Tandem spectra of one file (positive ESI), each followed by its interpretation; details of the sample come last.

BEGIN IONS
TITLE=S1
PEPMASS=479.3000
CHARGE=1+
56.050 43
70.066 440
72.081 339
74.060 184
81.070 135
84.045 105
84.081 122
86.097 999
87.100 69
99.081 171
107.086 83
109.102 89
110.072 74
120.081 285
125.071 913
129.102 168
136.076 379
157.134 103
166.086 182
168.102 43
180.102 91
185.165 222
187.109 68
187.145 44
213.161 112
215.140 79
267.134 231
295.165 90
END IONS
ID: Fragments with one fitting formula: 157.134 C8H17N2O+, 120.081 C8H10N+, 109.102 C8H13+, 107.086 C8H11+, 86.097 C5H12N+, 84.081 C5H10N+, 84.045 C4H6NO+, 81.070 C6H9+, 74.060 C3H8NO+, 72.081 C4H10N+, 70.066 C4H8N+. Commonly read as 120.081 (phenylalanine immonium), 86.097 (leucine or isoleucine immonium), 70.066 (proline immonium), though other structures fit. tR 2.6 min.

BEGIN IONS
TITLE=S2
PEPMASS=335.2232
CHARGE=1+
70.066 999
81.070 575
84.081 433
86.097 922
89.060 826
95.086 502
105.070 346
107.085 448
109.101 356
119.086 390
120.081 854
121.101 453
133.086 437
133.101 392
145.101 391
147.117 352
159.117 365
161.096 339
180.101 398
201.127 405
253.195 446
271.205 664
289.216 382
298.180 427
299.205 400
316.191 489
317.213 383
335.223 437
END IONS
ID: Mass differences fit H2O to 317.213. Fragments with one fitting formula: 159.117 C12H15+, 147.117 C11H15+, 145.101 C11H13+, 133.101 C10H13+, 121.101 C9H13+, 120.081 C8H10N+, 119.086 C9H11+, 109.101 C8H13+, 107.085 C8H11+, 105.070 C8H9+, 95.086 C7H11+, 89.060 C4H9O2+, 86.097 C5H12N+, 84.081 C5H10N+, 81.070 C6H9+, 70.066 C4H8N+. Commonly read as 120.081 (phenylalanine immonium), 89.060 (polyethylene glycol unit), 86.097 (leucine or isoleucine immonium), though other structures fit. tR 2.6 min.

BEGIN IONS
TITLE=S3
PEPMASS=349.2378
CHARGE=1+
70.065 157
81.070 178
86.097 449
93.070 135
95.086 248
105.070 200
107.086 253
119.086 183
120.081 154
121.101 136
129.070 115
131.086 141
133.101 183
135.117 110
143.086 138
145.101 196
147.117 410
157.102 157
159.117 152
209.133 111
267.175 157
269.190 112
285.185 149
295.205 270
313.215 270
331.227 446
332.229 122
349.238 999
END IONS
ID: Mass differences fit H2O to 331.227, 2 H2O to 313.215, 3 H2O to 295.205. Fragments with one fitting formula: 159.117 C12H15+, 157.102 C12H13+, 147.117 C11H15+, 145.101 C11H13+, 143.086 C11H11+, 135.117 C10H15+, 133.101 C10H13+, 131.086 C10H11+, 129.070 C10H9+, 121.101 C9H13+, 120.081 C8H10N+, 119.086 C9H11+, 107.086 C8H11+, 105.070 C8H9+, 95.086 C7H11+, 93.070 C7H9+, 86.097 C5H12N+, 81.070 C6H9+, 70.065 C4H8N+. Commonly read as 120.081 (phenylalanine immonium), 86.097 (leucine or isoleucine immonium), 70.065 (proline immonium), though other structures fit. tR 2.6 min.

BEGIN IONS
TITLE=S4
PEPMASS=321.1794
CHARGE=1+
55.055 71 C4H7+
70.066 32
81.070 33
83.049 18
83.086 157 C6H11+
86.097 46 C5H12N+
93.070 22
95.086 27
107.086 28
108.081 25
119.086 20
124.076 20
126.022 112
126.091 327 C7H12NO+
127.095 22
135.117 34
136.076 21
150.092 32
159.116 22
178.086 197 C10H12NO2+
179.090 25
180.102 46 C10H14NO2+
196.097 999 C10H14NO3+
197.100 119
234.113 19
276.159 23
303.167 40
321.181 702 precursor
END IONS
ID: Tentative composition C17H25N2O4+. tR 2.6 min.

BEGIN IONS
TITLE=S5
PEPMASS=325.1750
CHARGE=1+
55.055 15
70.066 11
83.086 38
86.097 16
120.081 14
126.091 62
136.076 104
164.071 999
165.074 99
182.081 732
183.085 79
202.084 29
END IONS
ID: Tentative composition C19H26NaO3+. Another ion of the same compound would help confirm this. Some main peaks are unassigned, so the spectrum may be mixed. tR 2.6 min.

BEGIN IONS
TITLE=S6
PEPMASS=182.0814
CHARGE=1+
56.965 16
72.937 34
79.054 50 C6H7+
81.070 22
90.948 25
91.055 50 C7H7+ loss of C2H5NO3
93.070 48 C7H9+ loss of C2H3NO3
95.086 31
105.034 63 C7H5O+ loss of C2H7NO2
105.070 16
107.086 44 C8H11+ loss of CHNO3
113.964 307
117.070 49
119.086 25
121.065 16
121.101 26
123.081 23
131.974 105
135.081 121
136.076 637 C8H10NO+ loss of CH2O2
137.079 58
137.095 20
141.959 77
159.969 87
163.076 27
164.071 999 C9H10NO2+ loss of H2O
165.074 103
182.081 18 precursor
END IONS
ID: Ion C9H12NO3+, likely [M+H]+ of C9H11NO3; structure open. tR 2.6 min.

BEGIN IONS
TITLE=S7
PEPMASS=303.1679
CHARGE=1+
81.070 12
95.085 12
96.081 20
120.081 17
121.102 12
124.076 226 C7H10NO+
125.079 16
138.091 34
180.102 999 C10H14NO2+
181.106 115
191.107 12
239.180 10
257.190 18
303.169 36 precursor
END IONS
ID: Tentative composition C17H23N2O3+. tR 2.7 min.

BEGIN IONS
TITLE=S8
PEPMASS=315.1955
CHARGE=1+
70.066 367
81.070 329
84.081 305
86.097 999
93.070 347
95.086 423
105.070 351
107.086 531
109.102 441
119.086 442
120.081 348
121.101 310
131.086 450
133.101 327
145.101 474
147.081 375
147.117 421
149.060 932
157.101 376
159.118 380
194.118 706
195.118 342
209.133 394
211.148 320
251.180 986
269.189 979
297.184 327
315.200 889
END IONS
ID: Mass differences fit H2O to 297.184, CH2O2 to 269.189, CH2O2 + H2O to 251.180. Fragments with one fitting formula: 159.118 C12H15+, 157.101 C12H13+, 147.117 C11H15+, 145.101 C11H13+, 133.101 C10H13+, 131.086 C10H11+, 121.101 C9H13+, 120.081 C8H10N+, 119.086 C9H11+, 109.102 C8H13+, 107.086 C8H11+, 105.070 C8H9+, 95.086 C7H11+, 93.070 C7H9+, 86.097 C5H12N+, 84.081 C5H10N+, 81.070 C6H9+, 70.066 C4H8N+. Commonly read as 120.081 (phenylalanine immonium), 86.097 (leucine or isoleucine immonium), 84.081 (lysine or pipecolate immonium), though other structures fit. tR 2.7 min.

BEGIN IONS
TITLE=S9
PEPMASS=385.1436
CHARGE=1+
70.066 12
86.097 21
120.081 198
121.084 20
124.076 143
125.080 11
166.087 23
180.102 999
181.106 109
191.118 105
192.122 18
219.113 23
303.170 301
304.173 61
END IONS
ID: Fragments with one fitting formula: 120.081 C8H10N+. Commonly read as 120.081 (phenylalanine immonium), though other structures fit. Tentative formulas, best first: C17H25N2O6S+, score 0.12. tR 2.7 min.

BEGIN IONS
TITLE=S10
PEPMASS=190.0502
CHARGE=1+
105.070 12
105.963 14
107.049 22
116.049 14
116.966 12
131.086 20
139.982 24
144.045 25
145.101 39
155.086 11
162.055 999 C9H8NO2+ loss of CO
163.059 111
167.977 54
173.071 22
173.096 34
190.050 999 precursor
END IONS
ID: [M+H]+ of C10H7NO3; a weak lead is Kynurenic acid, O=C(O)c1cc(=O)c2ccccc2[nH]1 or something close to it. Class: Quinolines and derivatives. tR 2.7 min.
Possible structures for C10H7NO3 [M+H]+ (probability): Kynurenic acid, O=C(O)c1cc(=O)c2ccccc2[nH]1 (32%); 8-hydroxy-2-quinolinecarboxylic acid, O=C(O)c1ccc2cccc(O)c2n1 (5%); none of these (63%)

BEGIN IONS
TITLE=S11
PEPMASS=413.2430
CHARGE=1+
70.066 80 C4H8N+
72.081 48 C4H10N+
84.081 27
86.097 132 C5H12N+
107.049 167 C7H7O+
109.101 38
120.081 113 C8H10N+
122.097 157 C8H12N+
126.091 47 C7H12NO+
129.102 30
142.123 59 C8H16NO+
156.139 36
164.107 83 C10H14NO+
166.086 28
176.107 66 C11H14NO+
180.103 60 C10H14NO2+
182.118 999 C10H16NO2+
183.122 106
221.129 52 C12H17N2O2+
247.181 208 C15H23N2O+
248.184 43
249.123 50 C13H17N2O3+
288.159 53 C17H22NO3+
289.191 64 C17H25N2O2+
307.201 595 C17H27N2O3+
308.204 114
331.190 46 C20H27O4+ loss of C4H6N2
413.247 141 precursor
END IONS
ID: Tentative composition C24H33N2O4+. tR 2.7 min.

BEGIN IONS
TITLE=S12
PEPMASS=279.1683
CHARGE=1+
57.071 27
69.070 50 C5H9+
81.070 13
84.081 17
86.097 999 C5H12N+
87.100 53
120.081 120 C8H10N+
121.085 16
126.092 13
149.024 118 C8H5O3+
150.027 11
166.087 68 C9H12NO2+
173.133 11
215.144 11
231.114 13
255.054 13
260.135 11
279.170 37 precursor
END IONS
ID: [M+H]+ of C15H22N2O3; a weak lead is H-Leu-Phe-OH, CC(C)CC(N)C(=O)NC(Cc1ccccc1)C(=O)O or something close to it. Class: Carboxylic acids and derivatives. tR 2.7 min.
Possible structures for C15H22N2O3 [M+H]+ (probability): H-Leu-Phe-OH, CC(C)CC(N)C(=O)NC(Cc1ccccc1)C(=O)O (51%); H-Ile-Phe, CCC(C)C(N)C(=O)NC(Cc1ccccc1)C(=O)O (6%); none of these (43%)

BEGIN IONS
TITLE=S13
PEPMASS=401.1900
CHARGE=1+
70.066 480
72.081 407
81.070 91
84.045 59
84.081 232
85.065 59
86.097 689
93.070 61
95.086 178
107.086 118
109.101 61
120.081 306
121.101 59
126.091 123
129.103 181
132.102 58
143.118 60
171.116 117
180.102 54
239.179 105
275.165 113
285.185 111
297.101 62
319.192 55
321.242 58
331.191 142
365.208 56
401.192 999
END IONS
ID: Tentative formulas, best first: C22H29N2O3S+, score 0.51. If right, neutral C22H28N2O3S, [M+H]+. If C22H29N2O3S+: fragments: 285.185 C19H25O2+, 275.165 C17H23O3+, 239.179 C18H23+, 180.102 C10H14NO2+, 171.116 C13H15+, 143.118 C7H15N2O+, 132.102 C6H14NO2+, 129.103 C6H13N2O+, 126.091 C7H12NO+, 121.101 C9H13+, 120.081 C8H10N+, 109.101 C8H13+, 107.086 C8H11+, 95.086 C7H11+, 93.070 C7H9+, 86.097 C5H12N+, 85.065 C5H9O+, 84.081 C5H10N+, 84.045 C4H6NO+, 81.070 C6H9+, 72.081 C4H10N+, 70.066 C4H8N+. tR 2.7 min.

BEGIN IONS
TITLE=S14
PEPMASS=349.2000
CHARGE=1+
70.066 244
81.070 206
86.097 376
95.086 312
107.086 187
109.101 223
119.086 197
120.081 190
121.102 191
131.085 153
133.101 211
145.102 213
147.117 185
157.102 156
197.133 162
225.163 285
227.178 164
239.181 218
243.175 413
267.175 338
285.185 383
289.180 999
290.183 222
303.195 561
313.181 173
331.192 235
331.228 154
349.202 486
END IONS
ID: Mass differences fit CH2O2 to 303.195, C2H4O2 to 289.180, CH2O2 + H2O to 285.185. Fragments with one fitting formula: 157.102 C12H13+, 147.117 C11H15+, 145.102 C11H13+, 133.101 C10H13+, 131.085 C10H11+, 121.102 C9H13+, 120.081 C8H10N+, 119.086 C9H11+, 109.101 C8H13+, 107.086 C8H11+, 95.086 C7H11+, 86.097 C5H12N+, 81.070 C6H9+, 70.066 C4H8N+. Commonly read as 120.081 (phenylalanine immonium), 86.097 (leucine or isoleucine immonium), 70.066 (proline immonium), though other structures fit. tR 2.7 min.

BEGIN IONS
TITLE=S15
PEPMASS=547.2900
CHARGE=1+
70.066 621 C4H8N+
72.081 346 C4H10N+
74.060 60 C3H8NO+
84.045 102 C4H6NO+
84.081 198 C5H10N+
86.097 999 C5H12N+
89.060 133
101.071 43 C4H9N2O+
104.053 48
120.081 306 C8H10N+
129.102 245 C6H13N2O+
132.102 40
133.087 54
136.076 107 C8H10NO+
143.119 47 C7H15N2O+
159.092 44 C10H11N2+
166.087 119 C9H12NO2+
171.113 37
173.129 101 C8H17N2O2+
180.102 131 C10H14NO2+
185.168 34
187.108 170 C8H15N2O3+
187.145 114 C9H19N2O2+
197.129 34
215.140 39
229.155 40 C11H21N2O3+
263.140 114 C14H19N2O3+
547.287 193 precursor
END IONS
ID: Tentative composition C26H39N6O7+. tR 2.7 min.
Possible structures for C26H38N6O7 [M+H]+ (probability): CC(NC(=O)C1CCCN1C(=O)C(NC(=O)C(CC(N)=O)NC(=O)C(N)Cc1ccccc1)C(C)C)C(=O)O (in silico) (12%); none of these (88%)

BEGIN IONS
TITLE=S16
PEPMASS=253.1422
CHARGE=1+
55.055 63 C4H7+
56.965 110
81.070 92 C6H9+
93.070 72 C7H9+
95.086 83 C7H11+
101.023 136 C4H5O3+
105.070 74 C8H9+
107.086 72 C8H11+
109.102 66 C8H13+
111.081 108 C7H11O+
119.086 75 C9H11+
133.101 93 C10H13+
135.081 761 C9H11O+
136.084 83
145.101 73 C11H13+
147.117 88 C11H15+
157.101 97 C12H13+ loss of C2H8O4
171.117 141 C13H15+ loss of CH6O4
175.112 145 C12H15O+ loss of C2H6O3
189.128 217 C13H17O+ loss of CH2O2 + H2O
193.123 999 C12H17O2+ loss of C2H4O2
194.126 146
195.102 162 C11H15O3+ loss of C3H6O
207.139 133 C13H19O2+ loss of CH2O2
217.123 245 C14H17O2+ loss of 2 H2O
235.133 378 C14H19O3+ loss of H2O
236.135 71
253.142 695 precursor
END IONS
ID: Ion C14H21O4+, likely [M+H]+ of C14H20O4; structure open. tR 2.7 min.

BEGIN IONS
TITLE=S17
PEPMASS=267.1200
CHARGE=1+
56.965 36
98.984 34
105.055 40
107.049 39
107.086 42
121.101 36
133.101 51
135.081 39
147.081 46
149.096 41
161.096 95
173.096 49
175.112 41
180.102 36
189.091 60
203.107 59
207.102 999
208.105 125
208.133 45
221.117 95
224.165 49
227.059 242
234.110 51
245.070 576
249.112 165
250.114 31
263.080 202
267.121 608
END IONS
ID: Tentative composition C12H20NaO5+. This scan alone may not settle the call. tR 2.7 min.

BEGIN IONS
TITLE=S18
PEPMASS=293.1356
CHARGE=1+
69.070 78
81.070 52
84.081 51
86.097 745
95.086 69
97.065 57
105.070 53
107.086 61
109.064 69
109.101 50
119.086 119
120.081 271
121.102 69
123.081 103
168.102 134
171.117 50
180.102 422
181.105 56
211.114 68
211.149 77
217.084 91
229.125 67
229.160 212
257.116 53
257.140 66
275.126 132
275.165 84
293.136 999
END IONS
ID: Mass differences fit H2O to 275.126. Fragments with one fitting formula: 121.102 C9H13+, 120.081 C8H10N+, 119.086 C9H11+, 109.101 C8H13+, 107.086 C8H11+, 105.070 C8H9+, 95.086 C7H11+, 86.097 C5H12N+, 84.081 C5H10N+, 81.070 C6H9+, 69.070 C5H9+. Commonly read as 120.081 (phenylalanine immonium), 86.097 (leucine or isoleucine immonium), though other structures fit. Tentative formulas, best first: C12H25N2O2S2+, score 0.14. tR 2.7 min.

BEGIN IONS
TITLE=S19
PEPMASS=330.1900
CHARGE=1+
70.065 169 C4H8N+
81.070 186 C6H9+
85.065 375 C5H9O+
86.097 999 C5H12N+
93.070 149 C7H9+
95.086 167 C7H11+
107.086 198 C8H11+
128.071 169 C6H10NO2+
131.085 188 C10H11+
133.101 158 C10H13+
143.085 155 C11H11+
145.101 164 C11H13+
146.118 339 C7H16NO2+
157.134 544
171.117 185 C13H15+
185.130 247
206.079 254
213.126 162
231.139 238 C15H19O2+ loss of CH9NO4
243.174 159
259.133 165 C16H19O3+ loss of H9NO3
267.175 424
277.142 159 C16H21O4+ loss of 2 H2O + NH3
285.185 490
295.206 240
312.180 344 C16H26NO5+ loss of H2O
313.180 289
313.215 256
END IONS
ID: Ion formula C16H28NO6+; adduct and structure open. This scan alone may not settle the call. tR 2.7 min.

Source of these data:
Organism or sample type: Rattus norvegicus
Instrument: Q Exactive
Preparation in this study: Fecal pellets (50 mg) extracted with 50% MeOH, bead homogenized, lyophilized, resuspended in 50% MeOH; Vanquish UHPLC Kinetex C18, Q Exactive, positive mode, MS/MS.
Material: feces
Study: ONR RatStudy
Keywords: Sleep Deprivation
